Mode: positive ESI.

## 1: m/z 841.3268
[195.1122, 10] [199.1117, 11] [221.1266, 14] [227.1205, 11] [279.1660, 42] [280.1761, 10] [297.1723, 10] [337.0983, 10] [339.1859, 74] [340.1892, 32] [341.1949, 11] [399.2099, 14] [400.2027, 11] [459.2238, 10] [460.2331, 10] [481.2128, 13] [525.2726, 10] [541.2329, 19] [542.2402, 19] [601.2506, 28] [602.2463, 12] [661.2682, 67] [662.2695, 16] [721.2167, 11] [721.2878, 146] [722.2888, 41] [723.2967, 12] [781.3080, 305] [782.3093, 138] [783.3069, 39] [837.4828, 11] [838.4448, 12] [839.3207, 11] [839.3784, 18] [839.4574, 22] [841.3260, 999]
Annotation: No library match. No formula scored well. Precursor loses C2H4O2 to 781.3080, C6H12O6 to 661.2682. RT = 345 s

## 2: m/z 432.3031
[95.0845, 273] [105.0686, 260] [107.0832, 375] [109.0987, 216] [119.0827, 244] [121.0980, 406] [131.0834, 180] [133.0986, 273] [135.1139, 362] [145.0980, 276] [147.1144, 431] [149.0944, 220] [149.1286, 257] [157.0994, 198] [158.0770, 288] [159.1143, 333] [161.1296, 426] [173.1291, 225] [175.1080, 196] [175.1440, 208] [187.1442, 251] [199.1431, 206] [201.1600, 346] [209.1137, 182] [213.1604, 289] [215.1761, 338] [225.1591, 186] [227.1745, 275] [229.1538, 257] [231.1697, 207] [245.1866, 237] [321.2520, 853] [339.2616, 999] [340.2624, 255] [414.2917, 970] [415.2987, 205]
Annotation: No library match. Ranked ion formulas (unconfirmed): C21H42N3O6+ 0.12. Precursor loses H2O to 414.2917. RT = 284 s

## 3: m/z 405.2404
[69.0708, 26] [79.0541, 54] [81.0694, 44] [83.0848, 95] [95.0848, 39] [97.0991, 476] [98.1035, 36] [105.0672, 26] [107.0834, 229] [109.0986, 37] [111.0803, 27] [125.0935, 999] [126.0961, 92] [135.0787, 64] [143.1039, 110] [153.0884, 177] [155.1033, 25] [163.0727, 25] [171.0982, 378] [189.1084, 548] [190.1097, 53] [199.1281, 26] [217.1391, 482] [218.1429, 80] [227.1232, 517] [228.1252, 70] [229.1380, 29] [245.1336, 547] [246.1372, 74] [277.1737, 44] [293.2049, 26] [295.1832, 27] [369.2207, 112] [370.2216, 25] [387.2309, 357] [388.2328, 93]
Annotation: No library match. No formula scored well. Precursor loses H2O to 387.2309, 2 H2O to 369.2207. By mass alone: 83.0848 C6H11+. RT = 282 s

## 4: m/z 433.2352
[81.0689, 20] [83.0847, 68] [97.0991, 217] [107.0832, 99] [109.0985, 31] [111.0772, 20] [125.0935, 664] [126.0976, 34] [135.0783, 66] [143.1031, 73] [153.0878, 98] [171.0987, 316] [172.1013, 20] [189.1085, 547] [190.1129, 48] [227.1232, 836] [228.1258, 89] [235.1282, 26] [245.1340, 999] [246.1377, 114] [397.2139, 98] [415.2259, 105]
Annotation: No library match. No formula scored well. Precursor loses H2O to 415.2259. By mass alone: 83.0847 C6H11+. RT = 289 s

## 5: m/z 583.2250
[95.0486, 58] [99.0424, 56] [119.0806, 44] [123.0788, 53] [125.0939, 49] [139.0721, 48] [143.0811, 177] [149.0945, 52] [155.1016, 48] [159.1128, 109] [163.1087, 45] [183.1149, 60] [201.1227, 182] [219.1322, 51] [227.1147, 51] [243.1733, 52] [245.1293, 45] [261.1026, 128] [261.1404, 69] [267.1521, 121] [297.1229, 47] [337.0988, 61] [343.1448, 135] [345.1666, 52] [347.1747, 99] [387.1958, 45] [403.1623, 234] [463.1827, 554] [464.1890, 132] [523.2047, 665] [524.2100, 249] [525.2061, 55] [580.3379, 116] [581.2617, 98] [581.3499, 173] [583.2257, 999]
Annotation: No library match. No formula scored well. Precursor loses C2H4O2 to 523.2047, C6H12O6 to 403.1623. RT = 308 s

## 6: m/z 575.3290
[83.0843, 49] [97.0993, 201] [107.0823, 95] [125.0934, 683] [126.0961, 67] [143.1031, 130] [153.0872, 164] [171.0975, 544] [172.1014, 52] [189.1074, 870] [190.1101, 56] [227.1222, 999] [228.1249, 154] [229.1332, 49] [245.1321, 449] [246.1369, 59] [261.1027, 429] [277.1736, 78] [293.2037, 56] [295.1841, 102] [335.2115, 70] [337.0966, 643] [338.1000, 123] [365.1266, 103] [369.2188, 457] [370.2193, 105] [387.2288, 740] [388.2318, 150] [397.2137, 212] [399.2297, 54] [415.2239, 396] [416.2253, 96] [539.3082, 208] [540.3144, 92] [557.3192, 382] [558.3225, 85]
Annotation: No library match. No formula scored well. Precursor loses H2O to 557.3192, 2 H2O to 539.3082. By mass alone: 97.0993 C7H13+. RT = 343 s

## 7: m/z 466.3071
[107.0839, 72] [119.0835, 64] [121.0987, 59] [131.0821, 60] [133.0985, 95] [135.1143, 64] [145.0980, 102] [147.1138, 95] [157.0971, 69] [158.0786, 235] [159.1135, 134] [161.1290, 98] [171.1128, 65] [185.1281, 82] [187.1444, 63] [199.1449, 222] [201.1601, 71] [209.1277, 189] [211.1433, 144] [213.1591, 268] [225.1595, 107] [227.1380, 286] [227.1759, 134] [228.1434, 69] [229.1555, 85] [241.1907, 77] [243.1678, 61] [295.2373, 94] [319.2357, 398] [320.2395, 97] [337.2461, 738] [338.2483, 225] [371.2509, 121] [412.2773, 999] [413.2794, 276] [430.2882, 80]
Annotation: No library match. Ranked ion formulas (unconfirmed): C28H40N3O3+ 0.11. Precursor loses 3 H2O to 412.2773. RT = 287 s

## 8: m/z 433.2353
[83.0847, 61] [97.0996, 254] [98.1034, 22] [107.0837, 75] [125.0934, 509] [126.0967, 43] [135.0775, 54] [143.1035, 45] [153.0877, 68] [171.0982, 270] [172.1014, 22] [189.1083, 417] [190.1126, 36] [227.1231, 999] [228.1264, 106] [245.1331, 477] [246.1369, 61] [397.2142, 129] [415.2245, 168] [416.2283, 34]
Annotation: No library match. No formula scored well. Precursor loses H2O to 415.2245, 2 H2O to 397.2142. By mass alone: 97.0996 C7H13+, 83.0847 C6H11+. RT = 293 s

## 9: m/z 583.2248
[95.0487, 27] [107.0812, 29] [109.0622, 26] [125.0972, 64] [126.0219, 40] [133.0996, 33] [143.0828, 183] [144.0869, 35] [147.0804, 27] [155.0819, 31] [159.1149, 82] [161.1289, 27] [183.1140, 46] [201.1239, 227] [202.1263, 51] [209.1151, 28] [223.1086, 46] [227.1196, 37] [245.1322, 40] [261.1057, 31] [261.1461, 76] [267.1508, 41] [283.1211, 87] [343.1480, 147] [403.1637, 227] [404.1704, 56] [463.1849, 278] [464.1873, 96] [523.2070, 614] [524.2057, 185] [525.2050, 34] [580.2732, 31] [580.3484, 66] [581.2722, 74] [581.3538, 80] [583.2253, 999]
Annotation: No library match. No formula scored well. Precursor loses C2H4O2 to 523.2070, C6H12O6 to 403.1637. RT = 302 s

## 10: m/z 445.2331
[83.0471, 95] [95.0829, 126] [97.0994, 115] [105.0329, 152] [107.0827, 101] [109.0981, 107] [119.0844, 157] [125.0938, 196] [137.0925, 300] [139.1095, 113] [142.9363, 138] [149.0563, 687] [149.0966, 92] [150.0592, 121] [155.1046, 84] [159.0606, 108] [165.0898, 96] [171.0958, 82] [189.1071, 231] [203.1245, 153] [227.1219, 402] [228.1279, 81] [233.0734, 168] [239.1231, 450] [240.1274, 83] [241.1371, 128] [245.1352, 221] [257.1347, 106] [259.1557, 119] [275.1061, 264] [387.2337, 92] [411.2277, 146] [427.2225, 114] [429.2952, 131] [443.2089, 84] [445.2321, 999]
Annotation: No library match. No formula scored well. Precursor loses H2O to 427.2225. By mass alone: 97.0994 C7H13+. RT = 302 s

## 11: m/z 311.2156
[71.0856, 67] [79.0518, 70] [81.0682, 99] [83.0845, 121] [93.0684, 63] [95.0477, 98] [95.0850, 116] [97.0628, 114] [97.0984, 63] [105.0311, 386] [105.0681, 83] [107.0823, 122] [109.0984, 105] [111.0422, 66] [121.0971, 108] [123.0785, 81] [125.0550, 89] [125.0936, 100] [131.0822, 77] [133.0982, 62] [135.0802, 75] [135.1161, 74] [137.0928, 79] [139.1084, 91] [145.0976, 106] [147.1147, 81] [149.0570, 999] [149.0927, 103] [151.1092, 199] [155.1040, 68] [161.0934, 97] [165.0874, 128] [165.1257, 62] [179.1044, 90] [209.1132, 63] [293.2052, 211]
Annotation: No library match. No formula scored well. Precursor loses H2O to 293.2052. By mass alone: 83.0845 C6H11+, 71.0856 C5H11+. RT = 297 s

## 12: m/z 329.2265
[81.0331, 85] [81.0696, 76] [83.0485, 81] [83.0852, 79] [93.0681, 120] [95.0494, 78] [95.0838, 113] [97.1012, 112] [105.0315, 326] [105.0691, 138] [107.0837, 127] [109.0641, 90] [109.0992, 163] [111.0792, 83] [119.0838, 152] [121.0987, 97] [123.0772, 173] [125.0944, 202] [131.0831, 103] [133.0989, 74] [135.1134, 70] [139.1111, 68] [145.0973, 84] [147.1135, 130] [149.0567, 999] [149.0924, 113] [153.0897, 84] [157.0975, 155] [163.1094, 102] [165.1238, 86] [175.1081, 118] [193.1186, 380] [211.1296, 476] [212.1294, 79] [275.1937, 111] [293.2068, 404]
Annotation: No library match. No formula scored well. Precursor loses 2 H2O to 293.2068, 3 H2O to 275.1937. By mass alone: 97.1012 C7H13+, 83.0852 C6H11+. RT = 299 s

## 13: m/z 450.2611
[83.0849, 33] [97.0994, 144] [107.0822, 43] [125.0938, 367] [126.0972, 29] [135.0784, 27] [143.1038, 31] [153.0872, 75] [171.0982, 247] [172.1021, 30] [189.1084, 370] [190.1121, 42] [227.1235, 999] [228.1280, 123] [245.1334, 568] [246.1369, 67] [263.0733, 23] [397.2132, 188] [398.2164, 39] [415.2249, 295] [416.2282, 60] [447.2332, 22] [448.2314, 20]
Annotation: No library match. No formula scored well. Precursor loses H2O + NH3 to 415.2249. By mass alone: 97.0994 C7H13+. RT = 293 s

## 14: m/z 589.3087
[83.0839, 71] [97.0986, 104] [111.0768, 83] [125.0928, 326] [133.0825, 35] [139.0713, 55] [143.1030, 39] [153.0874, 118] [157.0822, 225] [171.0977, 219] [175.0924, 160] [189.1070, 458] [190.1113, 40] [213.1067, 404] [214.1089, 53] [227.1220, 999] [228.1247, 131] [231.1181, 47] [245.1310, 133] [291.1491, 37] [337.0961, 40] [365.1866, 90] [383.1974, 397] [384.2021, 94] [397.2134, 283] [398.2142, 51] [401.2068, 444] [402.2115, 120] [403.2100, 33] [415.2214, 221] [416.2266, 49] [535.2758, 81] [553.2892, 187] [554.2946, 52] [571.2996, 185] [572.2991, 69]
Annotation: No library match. No formula scored well. Precursor loses H2O to 571.2996, 2 H2O to 553.2892. By mass alone: 83.0839 C6H11+. RT = 339 s

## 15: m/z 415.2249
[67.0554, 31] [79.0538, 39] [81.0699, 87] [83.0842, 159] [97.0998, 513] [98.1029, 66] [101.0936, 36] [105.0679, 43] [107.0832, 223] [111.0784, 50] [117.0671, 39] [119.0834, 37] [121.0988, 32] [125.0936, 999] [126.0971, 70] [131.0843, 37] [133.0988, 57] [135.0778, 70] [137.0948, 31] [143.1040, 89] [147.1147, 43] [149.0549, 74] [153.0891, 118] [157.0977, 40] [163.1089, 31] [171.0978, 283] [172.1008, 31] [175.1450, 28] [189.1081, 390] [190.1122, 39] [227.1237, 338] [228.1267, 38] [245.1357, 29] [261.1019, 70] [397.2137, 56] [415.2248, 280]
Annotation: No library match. No formula scored well. By mass alone: 97.0998 C7H13+, 83.0842 C6H11+. RT = 289 s

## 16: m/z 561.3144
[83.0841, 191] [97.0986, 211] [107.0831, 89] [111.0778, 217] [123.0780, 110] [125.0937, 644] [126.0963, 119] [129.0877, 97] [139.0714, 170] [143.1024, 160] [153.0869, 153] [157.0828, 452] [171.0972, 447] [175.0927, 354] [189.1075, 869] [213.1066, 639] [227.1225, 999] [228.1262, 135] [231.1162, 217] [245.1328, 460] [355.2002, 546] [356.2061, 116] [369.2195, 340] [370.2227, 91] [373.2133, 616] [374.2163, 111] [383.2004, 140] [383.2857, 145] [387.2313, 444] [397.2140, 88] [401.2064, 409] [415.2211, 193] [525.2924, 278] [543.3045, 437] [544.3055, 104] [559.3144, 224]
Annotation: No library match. No formula scored well. Precursor loses H2O to 543.3045, 2 H2O to 525.2924. By mass alone: 83.0841 C6H11+. RT = 332 s

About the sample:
Organism or sample type: Homo sapiens
MS platform: maXis
Preparation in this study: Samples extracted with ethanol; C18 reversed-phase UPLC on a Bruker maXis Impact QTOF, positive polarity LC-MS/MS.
Method: C18 RP-UPLC maXis Impact positive mode
Material: feces
Clinical group: healthy late preterm infant
Keywords: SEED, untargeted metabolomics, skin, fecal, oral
